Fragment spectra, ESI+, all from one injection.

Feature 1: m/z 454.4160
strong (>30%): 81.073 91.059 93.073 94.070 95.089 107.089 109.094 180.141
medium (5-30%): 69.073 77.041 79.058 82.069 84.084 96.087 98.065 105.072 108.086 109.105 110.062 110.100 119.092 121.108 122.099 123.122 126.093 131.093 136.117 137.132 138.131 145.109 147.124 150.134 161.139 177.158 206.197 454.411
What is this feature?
Low-mass fragments fit 147.124 C5H15N4O+, 145.109 C5H13N4O+, 126.093 C7H12NO+. No formula scored well. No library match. Observed at 15.3 min.

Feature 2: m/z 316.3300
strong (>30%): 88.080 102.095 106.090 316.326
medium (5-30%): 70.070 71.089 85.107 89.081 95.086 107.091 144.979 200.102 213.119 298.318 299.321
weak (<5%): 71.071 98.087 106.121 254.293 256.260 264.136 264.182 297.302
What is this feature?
Mass differences fit H2O to 298.318. Low-mass fragments fit 95.086 C7H11+. No formula scored well. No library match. Observed at 16.6 min.

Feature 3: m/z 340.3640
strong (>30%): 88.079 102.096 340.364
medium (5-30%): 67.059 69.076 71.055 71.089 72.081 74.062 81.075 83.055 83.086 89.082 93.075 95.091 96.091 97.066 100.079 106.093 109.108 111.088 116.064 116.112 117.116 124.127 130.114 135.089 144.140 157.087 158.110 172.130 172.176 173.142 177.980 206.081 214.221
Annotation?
Low-mass fragments fit 83.086 C6H11+, 72.081 C4H10N+. No formula scored well. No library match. Observed at 14.6 min.

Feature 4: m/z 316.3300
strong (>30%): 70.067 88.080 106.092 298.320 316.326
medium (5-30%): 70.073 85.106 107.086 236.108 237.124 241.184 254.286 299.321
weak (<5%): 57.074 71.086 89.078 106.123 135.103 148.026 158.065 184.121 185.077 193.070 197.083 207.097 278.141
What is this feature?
Mass differences fit H2O to 298.320. Low-mass fragments fit 107.086 C8H11+. No formula scored well. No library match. Observed at 16.5 min.

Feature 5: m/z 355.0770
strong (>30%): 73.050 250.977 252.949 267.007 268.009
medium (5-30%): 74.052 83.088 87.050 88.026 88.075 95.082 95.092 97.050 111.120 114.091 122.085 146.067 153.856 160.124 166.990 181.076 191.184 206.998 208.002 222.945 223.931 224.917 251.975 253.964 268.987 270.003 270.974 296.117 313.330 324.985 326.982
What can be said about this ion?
Likely inorganic or metal-containing ion. A better scan would help confirm this. Observed at 13.3 min.

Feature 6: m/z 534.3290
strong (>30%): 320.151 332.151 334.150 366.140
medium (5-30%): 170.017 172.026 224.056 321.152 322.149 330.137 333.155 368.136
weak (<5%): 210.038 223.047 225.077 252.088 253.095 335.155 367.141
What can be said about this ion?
Low-mass fragments fit 172.026 C6H6NO5+. Ranked ion formulas (unconfirmed): C30H48NO5S+ 0.41. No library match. Observed at 15.2 min.

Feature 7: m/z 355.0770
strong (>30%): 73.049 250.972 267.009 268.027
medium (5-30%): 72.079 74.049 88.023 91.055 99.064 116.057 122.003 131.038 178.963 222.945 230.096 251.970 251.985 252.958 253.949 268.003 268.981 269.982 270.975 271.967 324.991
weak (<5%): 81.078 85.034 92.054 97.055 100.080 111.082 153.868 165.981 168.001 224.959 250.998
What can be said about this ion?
Likely inorganic or metal-containing ion. Observed at 13.4 min.

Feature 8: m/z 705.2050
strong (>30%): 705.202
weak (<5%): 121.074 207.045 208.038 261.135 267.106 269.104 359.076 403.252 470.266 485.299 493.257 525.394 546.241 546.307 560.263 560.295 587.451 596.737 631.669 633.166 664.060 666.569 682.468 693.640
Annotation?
Best ion formula, uncertain: C31H38NaO17+. A better scan would help confirm this. Observed at 16.4 min.

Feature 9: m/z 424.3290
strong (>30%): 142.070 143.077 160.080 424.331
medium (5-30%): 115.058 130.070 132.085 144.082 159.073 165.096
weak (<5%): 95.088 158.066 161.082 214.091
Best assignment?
Ranked ion formulas (unconfirmed): C25H46NO2S+ 0.13. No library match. Observed at 13.7 min.

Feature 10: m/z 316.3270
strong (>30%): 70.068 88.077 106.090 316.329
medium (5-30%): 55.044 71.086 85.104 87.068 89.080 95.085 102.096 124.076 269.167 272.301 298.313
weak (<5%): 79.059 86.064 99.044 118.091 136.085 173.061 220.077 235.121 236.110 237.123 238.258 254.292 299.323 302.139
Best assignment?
Low-mass fragments fit 71.086 C5H11+. No formula scored well. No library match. Observed at 16.4 min.

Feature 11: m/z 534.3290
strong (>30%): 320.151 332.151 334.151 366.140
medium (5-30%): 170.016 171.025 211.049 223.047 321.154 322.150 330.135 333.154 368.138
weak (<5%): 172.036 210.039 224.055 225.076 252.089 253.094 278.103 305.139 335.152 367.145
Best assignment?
Ranked ion formulas (unconfirmed): C30H48NO5S+ 0.78. Under C30H48NO5S+: fragments: 366.140 C18H24NO5S+, 334.151 C18H24NO3S+, 332.151 C18H22NO5+, 330.135 C18H20NO5+, 322.150 C17H24NO3S+, 320.151 C17H22NO5+, 225.076 C15H13S+, 224.055 C14H10NS+. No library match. Observed at 15.2 min.

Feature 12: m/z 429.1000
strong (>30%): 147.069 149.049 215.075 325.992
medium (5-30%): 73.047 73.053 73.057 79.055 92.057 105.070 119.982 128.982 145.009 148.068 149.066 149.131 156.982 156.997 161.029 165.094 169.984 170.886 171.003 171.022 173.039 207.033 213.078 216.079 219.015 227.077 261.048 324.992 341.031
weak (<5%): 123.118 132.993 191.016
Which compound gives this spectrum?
Low-mass fragments fit 105.070 C8H9+, 79.055 C6H7+. No formula scored well. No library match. Observed at 16.2 min.

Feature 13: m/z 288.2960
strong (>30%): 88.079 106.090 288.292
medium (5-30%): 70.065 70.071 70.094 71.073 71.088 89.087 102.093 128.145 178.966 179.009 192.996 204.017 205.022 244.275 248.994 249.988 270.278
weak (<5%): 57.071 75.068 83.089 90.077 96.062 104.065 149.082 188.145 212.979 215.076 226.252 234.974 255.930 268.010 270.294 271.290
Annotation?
Low-mass fragments fit 70.065 C4H8N+. No formula scored well. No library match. Observed at 14.3 min.

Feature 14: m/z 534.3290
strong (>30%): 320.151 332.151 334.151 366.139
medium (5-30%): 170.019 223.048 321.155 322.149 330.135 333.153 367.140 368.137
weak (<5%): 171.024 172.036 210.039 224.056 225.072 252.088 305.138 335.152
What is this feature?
Ranked ion formulas (unconfirmed): C30H48NO5S+ 0.78. Under C30H48NO5S+: assigned ions: 366.139 C18H24NO5S+, 334.151 C18H24NO3S+, 332.151 C18H22NO5+, 330.135 C18H20NO5+, 322.149 C17H24NO3S+, 320.151 C17H22NO5+, 252.088 C12H14NO5+. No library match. Observed at 15.2 min.

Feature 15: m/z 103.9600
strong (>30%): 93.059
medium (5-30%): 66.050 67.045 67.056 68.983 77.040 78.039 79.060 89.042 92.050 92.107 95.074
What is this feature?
No formula scored well. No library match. Observed at 15.9 min.

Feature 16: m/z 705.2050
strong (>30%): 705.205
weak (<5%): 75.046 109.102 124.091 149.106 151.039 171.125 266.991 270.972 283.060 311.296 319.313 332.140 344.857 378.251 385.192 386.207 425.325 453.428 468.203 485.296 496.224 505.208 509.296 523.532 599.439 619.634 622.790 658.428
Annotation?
Best ion formula, uncertain: C31H38NaO17+. Observed at 16.4 min.

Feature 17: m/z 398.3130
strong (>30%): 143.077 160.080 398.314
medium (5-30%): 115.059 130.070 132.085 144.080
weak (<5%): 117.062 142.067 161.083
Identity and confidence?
Ranked ion formulas (unconfirmed): C23H44NO2S+ 0.12. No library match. Observed at 13.5 min.

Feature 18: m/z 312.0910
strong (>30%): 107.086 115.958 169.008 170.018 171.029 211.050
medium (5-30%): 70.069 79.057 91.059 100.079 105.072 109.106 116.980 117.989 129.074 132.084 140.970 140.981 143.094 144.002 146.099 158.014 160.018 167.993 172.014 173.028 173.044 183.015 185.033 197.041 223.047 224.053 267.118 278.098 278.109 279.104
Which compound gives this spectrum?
Low-mass fragments fit 107.086 C8H11+. No formula scored well. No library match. Observed at 14.1 min.

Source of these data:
Organism or sample type: Burkholderia glumae
Instrument: Xevo G2 Q-Tof
Preparation in this study: Extracts from agar cultures analysed by LC-MS on a Xevo G2 Q-Tof, centroid data; three injections per sample.
Data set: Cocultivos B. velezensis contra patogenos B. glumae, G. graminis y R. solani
